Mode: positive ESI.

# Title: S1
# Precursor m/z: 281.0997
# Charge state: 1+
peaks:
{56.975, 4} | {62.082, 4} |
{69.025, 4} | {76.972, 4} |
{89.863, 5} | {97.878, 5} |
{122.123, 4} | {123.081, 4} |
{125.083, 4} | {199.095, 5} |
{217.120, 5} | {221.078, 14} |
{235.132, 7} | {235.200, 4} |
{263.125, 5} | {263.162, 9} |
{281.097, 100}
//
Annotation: Ion formula probably C12H18NaO6+. Elutes at 356 s.

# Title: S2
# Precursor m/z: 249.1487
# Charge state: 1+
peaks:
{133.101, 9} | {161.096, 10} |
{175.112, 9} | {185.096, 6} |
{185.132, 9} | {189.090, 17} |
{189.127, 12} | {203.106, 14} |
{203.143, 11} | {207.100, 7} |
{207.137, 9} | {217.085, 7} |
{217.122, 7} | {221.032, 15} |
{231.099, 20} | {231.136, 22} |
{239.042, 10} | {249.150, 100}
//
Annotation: Neutral losses: H2O to 231.136, CH2O2 to 203.143, C2H6O to 203.106, C2H4O2 to 189.127. By mass alone: 133.101 C10H13+. Elutes at 59 s.

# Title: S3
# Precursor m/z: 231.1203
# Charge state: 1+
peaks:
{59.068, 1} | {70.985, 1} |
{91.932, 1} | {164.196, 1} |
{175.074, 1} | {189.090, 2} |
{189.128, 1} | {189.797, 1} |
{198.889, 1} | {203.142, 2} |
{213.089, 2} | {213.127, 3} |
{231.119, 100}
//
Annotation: The ion is C9H20NaO5+. This ion alone may not settle the call. Elutes at 403 s.

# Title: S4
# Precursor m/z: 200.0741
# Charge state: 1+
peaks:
{65.038, 3} | {81.913, 2} |
{91.054, 7} (C7H7+ loss of C2H7NO2S) | {101.922, 2} |
{109.064, 30} (C7H9O+ loss of C2H5NOS) | {126.091, 4} |
{155.016, 100} (C7H7O2S+ loss of C2H7N) | {173.026, 7} |
{194.943, 6} | {197.828, 3}
//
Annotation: Ion formula probably C9H14NO2S+. Likely class: Benzene and substituted derivatives. Confidence 0.68. Elutes at 370 s.

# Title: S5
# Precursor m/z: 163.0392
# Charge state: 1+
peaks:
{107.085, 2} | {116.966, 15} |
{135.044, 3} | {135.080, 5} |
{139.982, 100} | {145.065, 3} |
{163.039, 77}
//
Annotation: Ion formula probably C9H7O3+. Possibly formed in the source. Elutes at 361 s.

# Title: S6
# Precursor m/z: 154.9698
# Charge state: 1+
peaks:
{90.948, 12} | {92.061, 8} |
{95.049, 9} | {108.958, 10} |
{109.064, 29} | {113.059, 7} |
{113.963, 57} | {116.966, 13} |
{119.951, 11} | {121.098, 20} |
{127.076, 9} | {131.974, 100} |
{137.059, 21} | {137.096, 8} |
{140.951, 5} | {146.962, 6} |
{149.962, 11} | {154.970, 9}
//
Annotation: Likely inorganic or metal-containing ion. Confidence 0.80. Elutes at 79 s.

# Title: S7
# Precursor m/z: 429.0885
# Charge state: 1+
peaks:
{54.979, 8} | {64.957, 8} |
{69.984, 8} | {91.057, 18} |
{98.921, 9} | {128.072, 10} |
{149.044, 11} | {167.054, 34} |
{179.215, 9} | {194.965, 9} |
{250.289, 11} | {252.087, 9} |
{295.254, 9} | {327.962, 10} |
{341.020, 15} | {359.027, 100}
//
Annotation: Likely siloxane background ion. Confidence 0.95. Elutes at 571 s.

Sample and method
Acquired on: LTQ Orbitrap Elite
Study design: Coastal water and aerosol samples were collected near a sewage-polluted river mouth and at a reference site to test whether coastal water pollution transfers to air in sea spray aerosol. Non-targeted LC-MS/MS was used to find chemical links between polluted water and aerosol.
Run type: blank
Study: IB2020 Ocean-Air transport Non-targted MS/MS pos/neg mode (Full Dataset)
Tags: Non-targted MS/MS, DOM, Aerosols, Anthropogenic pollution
